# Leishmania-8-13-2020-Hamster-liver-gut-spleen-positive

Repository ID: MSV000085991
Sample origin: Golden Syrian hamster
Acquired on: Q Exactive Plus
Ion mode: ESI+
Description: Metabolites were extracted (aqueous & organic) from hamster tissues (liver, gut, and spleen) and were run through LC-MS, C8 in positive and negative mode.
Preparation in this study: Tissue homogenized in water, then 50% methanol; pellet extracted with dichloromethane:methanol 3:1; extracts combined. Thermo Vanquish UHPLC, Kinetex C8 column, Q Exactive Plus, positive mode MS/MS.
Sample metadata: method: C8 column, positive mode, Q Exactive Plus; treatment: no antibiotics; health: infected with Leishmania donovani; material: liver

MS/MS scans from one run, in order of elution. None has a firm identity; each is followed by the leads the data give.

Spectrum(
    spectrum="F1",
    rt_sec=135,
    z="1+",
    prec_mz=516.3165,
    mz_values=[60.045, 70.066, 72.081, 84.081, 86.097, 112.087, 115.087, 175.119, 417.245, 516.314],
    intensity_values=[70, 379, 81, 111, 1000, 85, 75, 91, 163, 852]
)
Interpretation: Ion C22H42N7O7+, likely [M+H]+ of C22H41N7O7; structure open.
Assigned peaks: 516.314 C22H42N7O7+ (precursor); 417.245 C17H33N6O6+; 175.119 C6H15N4O2+; 115.087 C5H11N2O+; 112.087 C5H10N3+; 86.097 C5H12N+; 84.081 C5H10N+; 72.081 C4H10N+; 70.066 C4H8N+; 60.045 C2H6NO+

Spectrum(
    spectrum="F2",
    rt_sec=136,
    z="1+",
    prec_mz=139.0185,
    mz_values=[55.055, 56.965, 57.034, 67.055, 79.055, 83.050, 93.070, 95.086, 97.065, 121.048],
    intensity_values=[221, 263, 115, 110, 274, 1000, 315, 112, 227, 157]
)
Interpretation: Probably not a sample metabolite as such: calcium adduct ion, CaC4H7N2O+. This scan alone may not settle the call.

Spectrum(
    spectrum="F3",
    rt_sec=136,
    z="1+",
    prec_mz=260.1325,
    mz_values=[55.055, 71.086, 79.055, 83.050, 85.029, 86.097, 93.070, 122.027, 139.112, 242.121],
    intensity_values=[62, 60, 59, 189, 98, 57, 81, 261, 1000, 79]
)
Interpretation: Ion C12H22NO3S+, likely [M+H]+ of C12H21NO3S; structure open.
Assigned peaks: 242.121 C12H20NO2S+; 139.112 C9H15O+; 122.027 C3H8NO2S+; 93.070 C7H9+; 86.097 C5H12N+; 85.029 C4H5O2+; 83.050 C5H7O+; 79.055 C6H7+; 71.086 C5H11+; 55.055 C4H7+

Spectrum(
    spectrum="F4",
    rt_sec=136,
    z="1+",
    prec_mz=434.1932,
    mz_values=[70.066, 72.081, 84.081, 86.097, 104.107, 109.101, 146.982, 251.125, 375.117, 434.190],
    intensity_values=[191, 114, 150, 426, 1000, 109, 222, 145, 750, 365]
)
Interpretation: A weak lead: LPC 9:1;O, C17H34NO8P, [M+Na]+.
Assigned peaks: 434.190 C17H34NNaO8P+ (precursor); 375.117 C14H25NaO8P+; 251.125 C12H20NaO4+; 146.982 C2H5NaO4P+; 109.101 C8H13+; 104.107 C5H14NO+; 86.097 C5H12N+; 84.081 C5H10N+; 72.081 C4H10N+; 70.066 C4H8N+

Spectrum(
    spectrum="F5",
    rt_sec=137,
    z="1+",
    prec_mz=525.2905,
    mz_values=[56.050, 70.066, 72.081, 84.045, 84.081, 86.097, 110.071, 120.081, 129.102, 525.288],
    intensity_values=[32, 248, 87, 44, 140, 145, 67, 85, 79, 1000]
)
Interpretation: Formula candidates: C25H41N4O8+ (score 0.13, explains 97%). Fragments with one fitting formula: 120.081 C8H10N+, 110.071 C5H8N3+, 86.097 C5H12N+, 84.081 C5H10N+, 84.045 C4H6NO+, 72.081 C4H10N+, 70.066 C4H8N+, 56.050 C3H6N+.

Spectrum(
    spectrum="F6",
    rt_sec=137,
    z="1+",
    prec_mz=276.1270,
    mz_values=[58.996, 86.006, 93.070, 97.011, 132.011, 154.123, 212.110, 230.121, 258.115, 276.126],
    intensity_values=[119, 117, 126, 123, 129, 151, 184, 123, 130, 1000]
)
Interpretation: Tentatively 2-(7-carboxyheptyl)-1,3-thiazolidine-4-carboxylic acid, O=C(O)CCCCCCCC1NC(C(=O)O)CS1 (C12H21NO4S, [M+H]+). Class: Carboxylic acids and derivatives.
Structure candidates for C12H21NO4S [M+H]+, most likely first: 2-(7-carboxyheptyl)-1,3-thiazolidine-4-carboxylic acid, O=C(O)CCCCCCCC1NC(C(=O)O)CS1, p=0.68; not listed, p=0.32
Assigned peaks: 276.126 C12H22NO4S+ (precursor); 258.115 C12H20NO3S+; 230.121 C11H20NO2S+; 212.110 C11H18NOS+; 154.123 C9H16NO+; 132.011 C4H6NO2S+; 97.011 C5H5S+; 93.070 C7H9+; 86.006 C3H4NS+; 58.996 C2H3S+

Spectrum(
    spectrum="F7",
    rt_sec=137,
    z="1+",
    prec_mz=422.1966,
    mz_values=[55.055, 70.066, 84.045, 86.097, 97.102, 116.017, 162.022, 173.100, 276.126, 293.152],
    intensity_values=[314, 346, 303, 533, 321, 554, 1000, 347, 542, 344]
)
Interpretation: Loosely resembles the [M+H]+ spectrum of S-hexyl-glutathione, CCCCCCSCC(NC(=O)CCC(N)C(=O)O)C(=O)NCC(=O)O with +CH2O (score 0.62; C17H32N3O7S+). Fragments with one fitting formula: 97.102 C7H13+, 86.097 C5H12N+, 84.045 C4H6NO+, 70.066 C4H8N+, 55.055 C4H7+.

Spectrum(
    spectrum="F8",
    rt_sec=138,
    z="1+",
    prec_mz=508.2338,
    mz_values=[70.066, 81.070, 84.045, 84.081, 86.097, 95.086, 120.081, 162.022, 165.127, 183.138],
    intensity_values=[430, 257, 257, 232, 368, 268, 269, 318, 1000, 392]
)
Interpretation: Best ion formula, uncertain: C21H38N3O9S+. This ion alone may not settle the call.
Assigned peaks: 183.138 C11H19O2+; 165.127 C11H17O+; 162.022 C5H8NO3S+; 120.081 C8H10N+; 95.086 C7H11+; 86.097 C5H12N+; 84.081 C5H10N+; 84.045 C4H6NO+; 81.070 C6H9+; 70.066 C4H8N+

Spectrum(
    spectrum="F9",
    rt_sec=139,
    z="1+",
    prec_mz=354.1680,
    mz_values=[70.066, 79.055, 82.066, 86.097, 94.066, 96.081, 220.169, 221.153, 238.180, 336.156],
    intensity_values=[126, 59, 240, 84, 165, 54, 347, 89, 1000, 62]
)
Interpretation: Fragments with one fitting formula: 96.081 C6H10N+, 94.066 C6H8N+, 86.097 C5H12N+, 82.066 C5H8N+, 79.055 C6H7+, 70.066 C4H8N+.

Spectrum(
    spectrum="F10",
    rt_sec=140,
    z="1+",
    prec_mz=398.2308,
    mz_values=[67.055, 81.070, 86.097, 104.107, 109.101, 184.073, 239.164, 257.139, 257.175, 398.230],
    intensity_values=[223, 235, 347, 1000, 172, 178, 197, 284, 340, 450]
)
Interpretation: A weak lead: LPC 9:0, C17H36NO7P, [M+H]+. This scan alone may not settle the call.
Assigned peaks: 398.230 C17H37NO7P+ (precursor); 257.175 C14H25O4+; 239.164 C14H23O3+; 184.073 C5H15NO4P+; 109.101 C8H13+; 104.107 C5H14NO+; 86.097 C5H12N+; 81.070 C6H9+; 67.055 C5H7+

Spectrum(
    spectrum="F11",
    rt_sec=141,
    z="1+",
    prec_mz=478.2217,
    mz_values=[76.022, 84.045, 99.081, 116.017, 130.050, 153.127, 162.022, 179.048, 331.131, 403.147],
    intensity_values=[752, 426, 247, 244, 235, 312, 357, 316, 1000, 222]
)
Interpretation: Ion C20H36N3O8S+, likely [M+H]+ of C20H35N3O8S; structure open. Class: Carboxylic acids and derivatives.
Structure candidates for C20H35N3O8S [M+H]+, most likely first: CCCCCC(O)C(C=CCO)SCC(NC(=O)CCC(N)C(=O)O)C(=O)NCC(=O)O (in silico), p=0.07; CCCCCCC(O)C(CC=O)SCC(NC(=O)CCC(N)C(=O)O)C(=O)NCC(=O)O, p=0.03; CCCCCC(O)C(O)C=CCSCC(NC(=O)CCC(N)C(=O)O)C(=O)NCC(=O)O (in silico), p=0.03; not listed, p=0.87
Assigned peaks: 162.022 C5H8NO3S+; 153.127 C10H17O+; 130.050 C5H8NO3+; 116.017 C4H6NOS+; 99.081 C6H11O+; 84.045 C4H6NO+; 76.022 C2H6NS+

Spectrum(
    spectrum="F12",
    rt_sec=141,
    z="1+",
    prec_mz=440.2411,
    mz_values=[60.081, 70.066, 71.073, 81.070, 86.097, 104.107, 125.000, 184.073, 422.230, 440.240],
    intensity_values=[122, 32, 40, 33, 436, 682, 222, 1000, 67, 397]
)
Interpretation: A weak lead: PC 11:0, C19H38NO8P, [M+H]+.
Assigned peaks: 440.240 C19H39NO8P+ (precursor); 422.230 C19H37NO7P+; 184.073 C5H15NO4P+; 125.000 C2H6O4P+; 104.107 C5H14NO+; 86.097 C5H12N+; 60.081 C3H10N+

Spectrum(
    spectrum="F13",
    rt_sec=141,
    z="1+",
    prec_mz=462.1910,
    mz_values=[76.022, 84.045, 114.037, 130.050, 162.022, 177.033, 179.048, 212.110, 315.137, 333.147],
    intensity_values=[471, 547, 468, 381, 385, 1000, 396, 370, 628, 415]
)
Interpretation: Best ion formula, uncertain: C19H32N3O8S+. Class: Carboxylic acids and derivatives.
Assigned peaks: 333.147 C14H25N2O5S+; 315.137 C14H23N2O4S+; 212.110 C11H18NOS+; 130.050 C5H8NO3+; 114.037 C5H8NS+; 84.045 C4H6NO+; 76.022 C2H6NS+

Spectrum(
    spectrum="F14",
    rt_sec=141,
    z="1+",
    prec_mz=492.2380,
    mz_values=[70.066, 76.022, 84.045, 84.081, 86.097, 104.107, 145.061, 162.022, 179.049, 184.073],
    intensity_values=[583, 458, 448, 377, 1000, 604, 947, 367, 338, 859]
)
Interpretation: Fragments with one fitting formula: 145.061 C5H9N2O3+, 104.107 C5H14NO+, 86.097 C5H12N+, 84.081 C5H10N+, 84.045 C4H6NO+, 70.066 C4H8N+.

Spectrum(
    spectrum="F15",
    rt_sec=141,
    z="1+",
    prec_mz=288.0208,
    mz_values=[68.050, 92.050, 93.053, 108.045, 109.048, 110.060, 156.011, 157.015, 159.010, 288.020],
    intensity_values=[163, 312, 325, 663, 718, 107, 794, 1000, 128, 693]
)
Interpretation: Best ion formula, uncertain: C10H11ClN3O3S+. This scan alone may not settle the call.
Assigned peaks: 288.020 C10H11ClN3O3S+ (precursor); 159.010 C4H5N3O2S+•; 156.011 C6H6NO2S+; 110.060 C6H8NO+; 108.045 C6H6NO+; 92.050 C6H6N+; 68.050 C4H6N+
